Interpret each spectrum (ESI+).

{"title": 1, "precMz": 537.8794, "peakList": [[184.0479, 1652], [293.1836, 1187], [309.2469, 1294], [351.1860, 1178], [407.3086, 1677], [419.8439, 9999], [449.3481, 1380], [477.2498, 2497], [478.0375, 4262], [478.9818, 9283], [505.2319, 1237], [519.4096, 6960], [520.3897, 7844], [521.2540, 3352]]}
Reads as inorganic or metal-containing ion. A better scan would help confirm this. (p = 0.78). It comes off at 559 s.

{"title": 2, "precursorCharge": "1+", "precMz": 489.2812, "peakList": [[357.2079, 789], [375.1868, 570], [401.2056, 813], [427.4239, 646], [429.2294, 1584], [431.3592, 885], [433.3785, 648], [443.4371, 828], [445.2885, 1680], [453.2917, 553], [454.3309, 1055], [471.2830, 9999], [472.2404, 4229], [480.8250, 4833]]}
Ion formula probably C26H42NaO7+. A better scan would help confirm this. It comes off at 533 s.

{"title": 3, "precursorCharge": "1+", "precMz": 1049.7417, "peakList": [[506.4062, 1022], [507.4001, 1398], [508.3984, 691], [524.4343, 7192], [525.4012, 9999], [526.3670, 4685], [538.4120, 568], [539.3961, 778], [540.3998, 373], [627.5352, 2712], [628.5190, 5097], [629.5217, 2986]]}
The ion is C52H109N2O14P2+. The selected precursor is its M+2 isotope peak. It comes off at 553 s.

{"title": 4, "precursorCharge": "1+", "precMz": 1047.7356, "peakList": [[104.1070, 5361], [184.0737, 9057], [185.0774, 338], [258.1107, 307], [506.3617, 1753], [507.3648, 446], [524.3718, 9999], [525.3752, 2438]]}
The ion is C52H109N2O14P2+. (p = 0.99). It comes off at 549 s.
Peak assignments: 184.0737: C5H15NO4P+; 104.1070: C5H14NO+

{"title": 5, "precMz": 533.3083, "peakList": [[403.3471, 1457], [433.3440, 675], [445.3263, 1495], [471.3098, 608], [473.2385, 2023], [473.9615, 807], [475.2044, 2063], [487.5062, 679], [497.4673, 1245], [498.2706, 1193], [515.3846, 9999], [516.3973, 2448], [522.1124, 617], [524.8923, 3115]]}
Ion formula probably C30H45O8+. A better scan would help confirm this. It comes off at 545 s.

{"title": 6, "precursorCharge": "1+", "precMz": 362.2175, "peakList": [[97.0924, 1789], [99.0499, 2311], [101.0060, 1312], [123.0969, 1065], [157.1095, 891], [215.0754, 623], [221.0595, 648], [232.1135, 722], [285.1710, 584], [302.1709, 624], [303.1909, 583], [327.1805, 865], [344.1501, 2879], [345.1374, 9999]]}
The ion is C17H32NO7+. A better scan would help confirm this. It comes off at 558 s.

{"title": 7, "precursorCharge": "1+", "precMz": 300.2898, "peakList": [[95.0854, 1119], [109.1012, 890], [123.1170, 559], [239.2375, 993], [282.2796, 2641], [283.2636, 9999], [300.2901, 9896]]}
Likely Palmitoylethanolamide, CCCCCCCCCCCCCCCC(=O)NCCO or a close isomer (C18H37NO2, [M+H]+). (p = 0.75). It comes off at 536 s.
Chance of each structure for C18H37NO2 [M+H]+: Palmitoylethanolamide, CCCCCCCCCCCCCCCC(=O)NCCO: 75%; 2-aminoethyl hexadecanoate, CCCCCCCCCCCCCCCC(=O)OCCN: 4%; something else: 21%
Peak assignments: 300.2901: C18H38NO2+ precursor; 283.2636: C18H35O2+ loss of NH3; 282.2796: C18H36NO+ loss of H2O; 239.2375: C16H31O+ loss of C2H7NO; 123.1170: C9H15+ loss of C9H23NO2; 109.1012: C8H13+ loss of C10H25NO2; 95.0854: C7H11+

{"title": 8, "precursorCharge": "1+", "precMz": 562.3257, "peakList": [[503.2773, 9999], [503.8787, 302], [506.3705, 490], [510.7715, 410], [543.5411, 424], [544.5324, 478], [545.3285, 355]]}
A weak lead: LPC 18:0, C26H54NO7P, [M+K]+. A better scan would help confirm this. (p = 0.52). It comes off at 554 s.

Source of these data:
Acquired on: LTQ Velos ETD
Run type: pooled QC
Method: LC-MS/MS lipidomics positive mode
Project: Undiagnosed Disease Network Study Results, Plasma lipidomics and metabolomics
